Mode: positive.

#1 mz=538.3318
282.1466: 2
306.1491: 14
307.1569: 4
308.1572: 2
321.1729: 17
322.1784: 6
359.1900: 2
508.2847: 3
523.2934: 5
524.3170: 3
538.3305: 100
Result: Tentative formulas, best first: C26H53NO6PS+, score 0.35. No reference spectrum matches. RT = 430 s

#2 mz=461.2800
188.1087: 8
202.0855: 18 = C12H12NO2+
202.1227: 10 = C13H16NO+
204.0982: 5
214.1189: 4
215.1301: 5
228.1349: 5
230.1537: 33 = C15H20NO+
231.1571: 7
244.1367: 5
244.1702: 12 = C16H22NO+
253.1474: 17
254.1534: 5
268.1693: 100 = C18H22NO+
269.1750: 21
291.0891: 5
389.1830: 9
403.2037: 8
415.2310: 6
417.2223: 12
419.2334: 7 = C26H31N2O3+
420.2338: 5
431.2345: 54 = C27H31N2O3+
432.2373: 15
445.2493: 8 = C28H33N2O3+
446.2564: 13 = C28H34N2O3+•
447.2602: 10
461.2803: 50 = precursor
Result: Ion formula probably C29H37N2O3+. RT = 458 s

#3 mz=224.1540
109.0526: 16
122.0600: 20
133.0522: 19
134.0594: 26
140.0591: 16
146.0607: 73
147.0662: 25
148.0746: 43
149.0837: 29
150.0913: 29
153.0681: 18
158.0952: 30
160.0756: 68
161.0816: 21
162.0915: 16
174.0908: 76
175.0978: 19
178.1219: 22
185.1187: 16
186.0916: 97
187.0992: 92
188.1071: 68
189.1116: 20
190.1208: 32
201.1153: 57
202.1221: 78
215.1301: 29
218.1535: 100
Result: No formula scored well. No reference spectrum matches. RT = 418 s

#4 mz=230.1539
131.0721: 8
133.0529: 7
134.0584: 8
144.0802: 7 = C10H10N+
146.0596: 83 = C9H8NO+
147.0659: 23
148.0754: 7 = C9H10NO+
158.0600: 15 = C10H8NO+
158.0983: 11
159.0681: 35 = C10H9NO+•
160.0759: 55 = C10H10NO+
161.0807: 8
170.0962: 12 = C12H12N+
172.0763: 15 = C11H10NO+
173.0832: 19 = C11H11NO+•
174.0915: 100 = C11H12NO+
175.0965: 18
185.1201: 8
186.0919: 53 = C12H12NO+
187.0988: 40 = C12H13NO+•
188.1059: 30
200.1071: 25 = C13H14NO+
201.1141: 18 = C13H15NO+•
202.1225: 84 = C13H16NO+
203.1258: 10
214.1226: 57 = C14H16NO+
215.1298: 40 = C14H17NO+•
230.1541: 42 = precursor
Result: C15H20NO+; most likely C15H19NO as [M+H]+. No structure assigned. RT = 454 s

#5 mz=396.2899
95.0852: 5 = C7H11+
107.0850: 2
119.0850: 2
121.1012: 33 = C9H13+
123.0807: 17 = C8H11O+
135.1146: 5
137.1333: 3
151.1478: 3
161.1327: 3
178.1191: 3
179.1413: 7
218.1540: 100 = C14H20NO+
219.1569: 11
338.2545: 3
380.2594: 3
396.2894: 11 = precursor
Result: C26H38NO2+; most likely C26H37NO2 as [M+H]+. No structure assigned. RT = 416 s

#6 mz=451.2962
190.1227: 7 = C12H16NO+
202.1197: 6
204.1381: 5 = C13H18NO+
218.1559: 37
219.1551: 9
230.1543: 9 = C15H20NO+
231.1596: 14
232.1698: 100 = C15H22NO+
233.1728: 13
418.2226: 13
432.2900: 8
433.2824: 9
448.2773: 5
449.3084: 13
Result: Ion formula probably C28H39N2O3+. RT = 463 s

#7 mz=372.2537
83.0508: 3
113.0950: 10
162.0920: 41 = C10H12NO+
163.0932: 4
164.1070: 7 = C10H14NO+
176.0717: 8
204.1041: 8
216.0986: 3
217.1451: 3
230.1178: 24 = C14H16NO2+
260.1642: 59 = C16H22NO2+
261.1673: 9
272.2022: 14
273.2009: 3
286.1808: 28 = C18H24NO2+
287.1861: 8
288.1914: 5
290.2101: 4
300.1925: 12
316.1877: 6
354.2428: 8 = C23H32NO2+
372.2531: 100 = precursor
Result: C23H34NO3+; most likely C23H33NO3 as [M+H]+. No structure assigned. RT = 424 s

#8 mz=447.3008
174.0911: 4
188.1069: 4
202.1224: 16 = C13H16NO+
203.1258: 2
215.1302: 2
230.1539: 100 = C15H20NO+
231.1570: 16
431.2698: 4
Result: C29H39N2O2+; most likely C29H38N2O2 as [M+H]+. No structure assigned. RT = 455 s

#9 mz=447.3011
174.0917: 3
178.1222: 12 = C11H16NO+
188.1063: 4
201.1160: 2
202.1220: 14 = C13H16NO+
203.1256: 2
215.1282: 3
218.1537: 6 = C14H20NO+
228.1393: 6 = C15H18NO+
230.1541: 100 = C15H20NO+
231.1572: 15
232.1638: 3
254.1540: 2
308.1994: 4
310.2169: 4 = C21H28NO+
389.2217: 4
431.2705: 27 = C28H35N2O2+
432.2726: 9
445.2833: 8
447.3000: 15 = precursor
Result: C29H39N2O2+; most likely C29H38N2O2 as [M+H]+. No structure assigned. RT = 418 s

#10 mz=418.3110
108.0444: 5 = C6H6NO+
136.0752: 13 = C8H10NO+
240.1747: 9 = C17H22N+
362.2484: 100 = C25H32NO+
363.2522: 29
364.2545: 5
390.2077: 3
418.3089: 7 = precursor
Result: Ion formula probably C29H40NO+. RT = 470 s

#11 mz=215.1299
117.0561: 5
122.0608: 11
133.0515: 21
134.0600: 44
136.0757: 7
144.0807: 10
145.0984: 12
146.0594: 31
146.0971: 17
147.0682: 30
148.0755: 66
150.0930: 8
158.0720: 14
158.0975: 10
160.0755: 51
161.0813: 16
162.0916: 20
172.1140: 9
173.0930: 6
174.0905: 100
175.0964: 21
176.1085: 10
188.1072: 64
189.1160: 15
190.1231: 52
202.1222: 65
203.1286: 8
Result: Neutral losses: C5H8 to 147.0682. By mass alone: 146.0971 C10H12N+, 144.0807 C10H10N+, 136.0757 C8H10NO+. No formula scored well. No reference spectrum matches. RT = 422 s

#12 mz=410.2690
133.0630: 5
148.0648: 4
232.1358: 9
336.1960: 5 = C22H26NO2+
336.2320: 5 = C23H30NO+
338.2117: 41 = C22H28NO2+
339.2171: 7
340.2296: 8
354.2072: 31 = C22H28NO3+
355.2083: 13
368.2589: 10 = C24H34NO2+
392.2606: 13
394.2275: 6
410.2695: 100 = precursor
Result: Ion formula probably C26H36NO3+. RT = 485 s

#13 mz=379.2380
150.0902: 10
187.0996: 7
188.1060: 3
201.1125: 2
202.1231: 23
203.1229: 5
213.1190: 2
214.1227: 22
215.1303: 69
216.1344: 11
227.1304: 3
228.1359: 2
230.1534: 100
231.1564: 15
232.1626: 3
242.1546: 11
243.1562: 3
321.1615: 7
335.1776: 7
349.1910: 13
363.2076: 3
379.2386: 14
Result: Tentative formulas, best first: C24H31N2O2+, score 0.85. If C24H31N2O2+: main product ions: 349.1910 C22H25N2O2+, 242.1546 C16H20NO+, 230.1534 C15H20NO+, 214.1227 C14H16NO+, 202.1231 C13H16NO+. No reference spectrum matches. RT = 480 s

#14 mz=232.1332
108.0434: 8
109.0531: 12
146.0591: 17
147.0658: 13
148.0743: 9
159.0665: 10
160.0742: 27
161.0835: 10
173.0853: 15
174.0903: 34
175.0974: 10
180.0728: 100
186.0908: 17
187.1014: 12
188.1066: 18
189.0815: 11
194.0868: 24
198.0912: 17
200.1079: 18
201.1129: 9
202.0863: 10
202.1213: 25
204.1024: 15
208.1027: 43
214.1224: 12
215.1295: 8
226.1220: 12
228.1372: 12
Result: Ion formula probably C14H18NO2+. Much of the strong signal is not assigned to this ion. RT = 436 s

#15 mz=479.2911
178.1219: 5 = C11H16NO+
204.1076: 3
204.1383: 18 = C13H18NO+
216.1409: 5
218.1560: 5
219.1236: 3
234.1491: 100 = C14H20NO2+
235.1528: 18
246.1477: 3
262.1442: 65 = C15H20NO3+
263.1479: 11
339.2875: 3
420.2406: 4
431.2679: 9 = C28H35N2O2+
432.2657: 3
433.2865: 15 = C28H37N2O2+
434.2887: 7
461.2805: 4 = C29H37N2O3+
476.3534: 3
Result: Ion formula probably C29H39N2O4+. RT = 423 s

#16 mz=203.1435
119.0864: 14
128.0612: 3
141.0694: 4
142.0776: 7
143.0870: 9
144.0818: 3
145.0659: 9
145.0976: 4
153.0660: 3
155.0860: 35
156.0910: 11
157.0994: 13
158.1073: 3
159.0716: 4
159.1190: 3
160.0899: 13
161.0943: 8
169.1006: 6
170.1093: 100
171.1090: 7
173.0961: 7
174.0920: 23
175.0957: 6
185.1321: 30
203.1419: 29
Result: Neutral losses: H2O to 185.1321. Tentative formulas, best first: C14H19O+, score 0.95. If C14H19O+: peaks explained: 185.1321 C14H17+, 173.0961 C12H13O+, 169.1006 C13H13+, 155.0860 C12H11+, 119.0864 C9H11+. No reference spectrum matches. RT = 421 s

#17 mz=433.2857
150.0934: 4
164.1075: 3
174.0907: 2
178.1225: 100 = C11H16NO+
179.1266: 14
188.1067: 6 = C12H14NO+
202.1225: 24 = C13H16NO+
203.1259: 3
216.1385: 35 = C14H18NO+
217.1429: 6
243.1627: 3
258.1862: 28 = C17H24NO+
259.1877: 6
282.1857: 2
375.2057: 4 = C24H27N2O2+
417.2555: 3
433.2855: 11 = precursor
Result: Ion formula probably C28H37N2O2+. RT = 460 s

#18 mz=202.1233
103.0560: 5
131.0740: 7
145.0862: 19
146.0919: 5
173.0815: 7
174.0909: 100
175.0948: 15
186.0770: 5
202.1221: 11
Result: Neutral losses: C2H4 to 174.0909. Tentative formulas, best first: C13H16NO+, score 0.65. If right, neutral C13H15NO, [M+H]+. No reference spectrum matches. RT = 474 s

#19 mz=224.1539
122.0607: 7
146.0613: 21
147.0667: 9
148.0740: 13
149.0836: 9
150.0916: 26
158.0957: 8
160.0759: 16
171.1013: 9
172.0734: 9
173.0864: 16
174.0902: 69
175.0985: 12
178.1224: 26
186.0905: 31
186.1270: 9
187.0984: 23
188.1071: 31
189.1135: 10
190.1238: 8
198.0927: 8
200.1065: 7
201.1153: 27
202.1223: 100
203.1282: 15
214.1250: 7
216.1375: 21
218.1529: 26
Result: By mass alone: 150.0916 C9H12NO+. No formula scored well. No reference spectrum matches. RT = 454 s

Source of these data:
Source given for the study: food metagenome
Acquired on: maXis
Run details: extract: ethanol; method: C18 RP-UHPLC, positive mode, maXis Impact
Title: GFOP - Food - Plate8 normalLQ
Tags: Global FoodOmics, GFOP, food, beverage, liquid, metabolome
Accession: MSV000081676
